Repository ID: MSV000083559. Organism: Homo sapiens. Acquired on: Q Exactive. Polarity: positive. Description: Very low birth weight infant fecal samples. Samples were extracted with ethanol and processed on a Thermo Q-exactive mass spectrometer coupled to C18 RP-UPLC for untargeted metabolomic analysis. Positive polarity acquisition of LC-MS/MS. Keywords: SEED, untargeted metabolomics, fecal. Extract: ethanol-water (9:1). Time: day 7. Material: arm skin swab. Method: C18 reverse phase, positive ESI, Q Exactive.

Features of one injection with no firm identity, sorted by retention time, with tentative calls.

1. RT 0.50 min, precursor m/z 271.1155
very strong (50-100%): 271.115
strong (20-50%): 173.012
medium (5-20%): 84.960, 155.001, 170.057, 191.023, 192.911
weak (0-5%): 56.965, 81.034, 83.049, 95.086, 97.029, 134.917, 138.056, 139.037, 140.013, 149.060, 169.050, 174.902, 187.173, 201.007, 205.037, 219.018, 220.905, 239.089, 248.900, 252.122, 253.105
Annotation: Best ion formula, uncertain: C11H20NaO6+. This scan alone may not settle the call.

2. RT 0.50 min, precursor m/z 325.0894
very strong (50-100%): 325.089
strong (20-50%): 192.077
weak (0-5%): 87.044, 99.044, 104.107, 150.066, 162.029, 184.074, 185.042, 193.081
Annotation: Best ion formula, uncertain: C13H18NaO8+. Estimated probability 0.85.
Assigned peaks: 185.042 C6H10NaO5+ (loss of C7H8O3); 325.089 precursor

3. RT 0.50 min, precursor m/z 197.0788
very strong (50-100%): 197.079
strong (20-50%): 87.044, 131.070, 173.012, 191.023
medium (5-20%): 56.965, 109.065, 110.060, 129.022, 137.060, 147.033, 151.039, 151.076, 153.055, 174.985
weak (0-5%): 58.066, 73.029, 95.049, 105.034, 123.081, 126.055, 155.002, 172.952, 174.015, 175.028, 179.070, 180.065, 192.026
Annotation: Best ion formula, uncertain: C8H14NaO4+. This scan alone may not settle the call.

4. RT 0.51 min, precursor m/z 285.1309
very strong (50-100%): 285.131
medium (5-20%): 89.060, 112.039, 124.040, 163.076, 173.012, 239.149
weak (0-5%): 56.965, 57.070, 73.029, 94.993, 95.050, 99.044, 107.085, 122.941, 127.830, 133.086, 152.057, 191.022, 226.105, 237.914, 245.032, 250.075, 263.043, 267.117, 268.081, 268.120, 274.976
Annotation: Small ions: 112.039 C5H6NO2+, 107.085 C8H11+, 89.060 C4H9O2+, 73.029 C3H5O2+, 57.070 C4H9+. No confident formula. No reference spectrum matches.

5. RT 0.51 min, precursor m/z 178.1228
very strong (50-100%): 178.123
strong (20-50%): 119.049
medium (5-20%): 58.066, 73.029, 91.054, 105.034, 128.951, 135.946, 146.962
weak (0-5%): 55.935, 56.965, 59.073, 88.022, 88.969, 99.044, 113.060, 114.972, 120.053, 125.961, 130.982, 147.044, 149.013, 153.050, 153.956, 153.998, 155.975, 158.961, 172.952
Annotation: C11H16NO+; most likely C11H16NO as [M]+. No structure assigned. Estimated probability 0.82.
Assigned peaks: 58.066 C3H8N+ (loss of C8H8O); 91.054 C7H7+ (loss of C4H9NO); 105.034 C7H5O+ (loss of C4H11N); 119.049 C8H7O+ (loss of C3H9N); 178.123 precursor
Chance of each structure for C11H16NO [M]+: 0.51 trimethyl(phenacyl)azanium, C[N+](C)(C)CC(=O)c1ccccc1; 0.49 not listed

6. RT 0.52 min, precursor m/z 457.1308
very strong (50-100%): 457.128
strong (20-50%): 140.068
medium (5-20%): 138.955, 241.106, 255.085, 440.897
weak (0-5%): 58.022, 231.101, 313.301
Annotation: The ion is C18H26NaO12+. This ion alone may not settle the call.

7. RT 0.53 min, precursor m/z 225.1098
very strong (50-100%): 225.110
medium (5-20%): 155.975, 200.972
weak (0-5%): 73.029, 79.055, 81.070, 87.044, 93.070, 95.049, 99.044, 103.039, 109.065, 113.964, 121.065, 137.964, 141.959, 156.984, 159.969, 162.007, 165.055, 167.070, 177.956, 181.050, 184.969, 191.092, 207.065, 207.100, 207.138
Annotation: C10H18NaO4+; most likely C10H18O4 as [M+Na]+. No structure assigned.

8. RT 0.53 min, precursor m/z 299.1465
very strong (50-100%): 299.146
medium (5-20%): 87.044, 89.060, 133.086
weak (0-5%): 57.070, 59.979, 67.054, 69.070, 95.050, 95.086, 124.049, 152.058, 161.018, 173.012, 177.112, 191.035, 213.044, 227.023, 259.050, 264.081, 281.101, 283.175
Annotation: Best ion formula, uncertain: C13H24NaO6+. This scan alone may not settle the call. Estimated probability 0.77.
Assigned peaks: 57.070 C4H9+; 67.054 C5H7+; 69.070 C5H9+; 87.044 C4H7O2+; 89.060 C4H9O2+; 95.050 C6H7O+; 95.086 C7H11+; 133.086 C6H13O3+ (loss of C7H11NaO3); 177.112 C8H17O4+ (loss of C5H7NaO2); 299.146 precursor

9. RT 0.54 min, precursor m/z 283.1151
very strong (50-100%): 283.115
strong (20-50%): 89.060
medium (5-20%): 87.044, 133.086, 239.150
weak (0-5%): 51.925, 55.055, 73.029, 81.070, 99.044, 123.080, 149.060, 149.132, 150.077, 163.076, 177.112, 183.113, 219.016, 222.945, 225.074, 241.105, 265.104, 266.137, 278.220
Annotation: Best ion formula, uncertain: C12H20NaO6+. Estimated probability 0.52.
Assigned peaks: 73.029 C3H5O2+; 81.070 C6H9+; 87.044 C4H7O2+ (loss of C8H13NaO4); 89.060 C4H9O2+ (loss of C8H11NaO4); 99.044 C5H7O2+ (loss of C7H13NaO4); 123.080 C8H11O+ (loss of C4H9NaO5); 133.086 C6H13O3+ (loss of C6H7NaO3); 149.060 C9H9O2+ (loss of C3H11NaO4); 163.076 C10H11O2+ (loss of C2H9NaO4); 177.112 C8H17O4+ (loss of C4H3NaO2); 225.074 C9H14NaO5+ (loss of C3H6O); 241.105 C10H18NaO5+ (loss of C2H2O); 265.104 C12H18NaO5+ (loss of H2O); 283.115 precursor

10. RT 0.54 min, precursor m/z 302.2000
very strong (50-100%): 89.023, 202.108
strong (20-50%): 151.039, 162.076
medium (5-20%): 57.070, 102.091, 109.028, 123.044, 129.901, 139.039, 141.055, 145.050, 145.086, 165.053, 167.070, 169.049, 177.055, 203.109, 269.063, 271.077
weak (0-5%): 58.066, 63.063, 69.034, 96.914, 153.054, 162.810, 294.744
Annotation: Small ions: 89.023 C3H5O3+, 57.070 C4H9+. No confident formula. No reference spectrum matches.

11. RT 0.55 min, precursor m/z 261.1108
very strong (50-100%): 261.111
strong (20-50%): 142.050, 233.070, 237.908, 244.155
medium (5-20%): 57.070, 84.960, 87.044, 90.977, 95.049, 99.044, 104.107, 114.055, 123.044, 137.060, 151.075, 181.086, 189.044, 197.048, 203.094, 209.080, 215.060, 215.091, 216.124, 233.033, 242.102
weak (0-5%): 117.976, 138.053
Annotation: Best ion formula, uncertain: C10H22KO5+. This ion alone may not settle the call.

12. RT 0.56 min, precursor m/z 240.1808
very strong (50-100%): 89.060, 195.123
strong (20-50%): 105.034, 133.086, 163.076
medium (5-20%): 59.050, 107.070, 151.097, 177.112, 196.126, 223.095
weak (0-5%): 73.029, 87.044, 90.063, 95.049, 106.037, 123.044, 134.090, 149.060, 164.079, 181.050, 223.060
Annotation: [M+NH4]+ of C10H22O5, probably 3,6,9,12-Tetraoxatetradecan-1-ol, CCOCCOCCOCCOCCO. Likely class: Organooxygen compounds. Estimated probability 0.71.
Assigned peaks: 59.050 C3H7O+ (loss of C7H19NO4); 89.060 C4H9O2+ (loss of C6H17NO3); 107.070 C4H11O3+ (loss of C6H15NO2); 151.097 C6H15O4+ (loss of C4H11NO); 177.112 C8H17O4+ (loss of C2H9NO); 195.123 C8H19O5+ (loss of C2H7N)
Chance of each structure for C10H22O5 [M+NH4]+: 0.71 3,6,9,12-Tetraoxatetradecan-1-ol, CCOCCOCCOCCOCCO; 0.29 not listed

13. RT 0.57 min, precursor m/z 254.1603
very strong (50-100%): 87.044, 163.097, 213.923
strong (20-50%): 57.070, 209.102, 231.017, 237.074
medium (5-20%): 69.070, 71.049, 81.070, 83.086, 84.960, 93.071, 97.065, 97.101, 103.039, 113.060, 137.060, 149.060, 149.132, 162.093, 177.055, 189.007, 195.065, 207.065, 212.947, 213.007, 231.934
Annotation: C10H24NO6+; most likely C10H20O6 as [M+NH4]+. No structure assigned. Estimated probability 0.81.
Assigned peaks: 57.070 C4H9+ (loss of C6H15NO6); 69.070 C5H9+ (loss of C5H15NO6); 71.049 C4H7O+ (loss of C6H17NO5); 81.070 C6H9+ (loss of C4H15NO6); 83.086 C6H11+ (loss of C4H13NO6); 87.044 C4H7O2+ (loss of C6H17NO4); 93.071 C7H9+ (loss of C3H15NO6); 97.065 C6H9O+ (loss of C4H15NO5); 97.101 C7H13+ (loss of C3H11NO6); 103.039 C4H7O3+ (loss of C6H17NO3); 113.060 C6H9O2+ (loss of C4H15NO4); 137.060 C8H9O2+ (loss of C2H15NO4); 163.097 C7H15O4+ (loss of C3H9NO2); 209.102 C8H17O6+ (loss of C2H7N)

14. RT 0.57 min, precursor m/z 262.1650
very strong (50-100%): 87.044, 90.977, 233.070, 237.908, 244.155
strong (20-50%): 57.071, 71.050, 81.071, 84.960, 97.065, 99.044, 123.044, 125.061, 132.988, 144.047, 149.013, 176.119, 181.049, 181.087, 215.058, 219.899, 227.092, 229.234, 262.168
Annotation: The ion is C12H24NO5+. This scan alone may not settle the call.

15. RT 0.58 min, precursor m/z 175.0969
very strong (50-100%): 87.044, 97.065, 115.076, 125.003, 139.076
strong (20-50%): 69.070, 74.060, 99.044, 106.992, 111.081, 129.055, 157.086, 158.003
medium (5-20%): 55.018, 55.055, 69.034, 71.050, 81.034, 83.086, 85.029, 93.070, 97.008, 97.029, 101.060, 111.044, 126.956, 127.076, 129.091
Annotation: C8H15O4+; most likely C8H14O4 as [M+H]+. No structure assigned. Estimated probability 0.87.
Assigned peaks: 55.018 C3H3O+ (loss of C5H12O3); 55.055 C4H7+ (loss of C4H8O4); 69.034 C4H5O+ (loss of C4H10O3); 69.070 C5H9+ (loss of C3H6O4); 71.050 C4H7O+ (loss of C4H8O3); 81.034 C5H5O+ (loss of C3H10O3); 83.086 C6H11+ (loss of C2H4O4); 85.029 C4H5O2+ (loss of C4H10O2); 87.044 C4H7O2+ (loss of C4H8O2); 93.070 C7H9+ (loss of CH6O4); 97.029 C5H5O2+ (loss of C3H10O2); 97.065 C6H9O+ (loss of C2H6O3); 99.044 C5H7O2+ (loss of C3H8O2); 101.060 C5H9O2+ (loss of C3H6O2); 111.044 C6H7O2+ (loss of C2H8O2); 111.081 C7H11O+ (loss of CH2O2 + H2O); 115.076 C6H11O2+ (loss of C2H4O2); 127.076 C7H11O2+ (loss of CH4O2); 129.055 C6H9O3+ (loss of C2H6O); 129.091 C7H13O2+ (loss of CH2O2); 139.076 C8H11O2+ (loss of 2 H2O); 157.086 C8H13O3+ (loss of H2O)

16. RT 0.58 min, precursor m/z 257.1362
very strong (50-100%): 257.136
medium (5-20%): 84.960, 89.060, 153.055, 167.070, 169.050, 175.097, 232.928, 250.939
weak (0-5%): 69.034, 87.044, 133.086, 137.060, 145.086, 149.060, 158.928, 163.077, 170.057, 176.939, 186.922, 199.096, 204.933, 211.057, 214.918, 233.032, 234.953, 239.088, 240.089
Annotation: Small ions: 89.060 C4H9O2+, 87.044 C4H7O2+. No confident formula. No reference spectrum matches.

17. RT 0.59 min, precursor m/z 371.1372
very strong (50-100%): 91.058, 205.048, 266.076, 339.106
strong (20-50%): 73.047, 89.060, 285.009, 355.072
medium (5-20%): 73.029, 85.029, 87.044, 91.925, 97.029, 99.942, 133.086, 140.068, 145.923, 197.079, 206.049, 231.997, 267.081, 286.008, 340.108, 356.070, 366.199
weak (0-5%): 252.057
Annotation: Small ions: 89.060 C4H9O2+, 87.044 C4H7O2+, 85.029 C4H5O2+, 73.029 C3H5O2+. No confident formula. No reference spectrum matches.

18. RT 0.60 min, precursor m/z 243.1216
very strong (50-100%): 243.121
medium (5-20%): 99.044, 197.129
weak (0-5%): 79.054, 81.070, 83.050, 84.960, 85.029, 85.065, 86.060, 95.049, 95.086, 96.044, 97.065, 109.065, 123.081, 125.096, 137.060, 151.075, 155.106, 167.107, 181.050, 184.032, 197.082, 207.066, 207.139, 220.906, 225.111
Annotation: Best ion formula, uncertain: C12H19O5+. This scan alone may not settle the call. Estimated probability 0.74.
Assigned peaks: 79.054 C6H7+ (loss of C6H12O5); 81.070 C6H9+ (loss of C6H10O5); 83.050 C5H7O+ (loss of C7H12O4); 85.029 C4H5O2+ (loss of C8H14O3); 85.065 C5H9O+ (loss of C7H10O4); 95.049 C6H7O+ (loss of C6H12O4); 95.086 C7H11+ (loss of C5H8O5); 97.065 C6H9O+ (loss of C6H10O4); 99.044 C5H7O2+ (loss of C7H12O3); 109.065 C7H9O+ (loss of C5H10O4); 123.081 C8H11O+ (loss of C4H8O4); 125.096 C8H13O+ (loss of C4H6O4); 137.060 C8H9O2+ (loss of C4H10O3); 151.075 C9H11O2+ (loss of C3H8O3); 155.106 C9H15O2+ (loss of C3H4O3); 167.107 C10H15O2+ (loss of C2H4O3); 181.050 C9H9O4+ (loss of C3H10O); 197.082 C10H13O4+ (loss of C2H6O); 225.111 C12H17O4+ (loss of H2O); 243.121 precursor

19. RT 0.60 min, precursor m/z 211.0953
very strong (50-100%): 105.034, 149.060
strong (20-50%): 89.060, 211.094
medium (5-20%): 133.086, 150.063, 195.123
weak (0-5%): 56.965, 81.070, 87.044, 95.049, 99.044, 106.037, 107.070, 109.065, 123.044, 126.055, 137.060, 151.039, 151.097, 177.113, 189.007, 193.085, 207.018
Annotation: Best ion formula, uncertain: C11H15O4+. This scan alone may not settle the call. Estimated probability 0.54.
Assigned peaks: 89.060 C4H9O2+ (loss of C7H6O2); 105.034 C7H5O+ (loss of C4H10O3); 149.060 C9H9O2+ (loss of C2H6O2); 211.094 precursor
Chance of each structure for C11H14O4 [M+H]+: 0.28 2-(2-Hydroxyethoxy)ethyl benzoate, O=C(OCCOCCO)c1ccccc1; 0.72 not listed
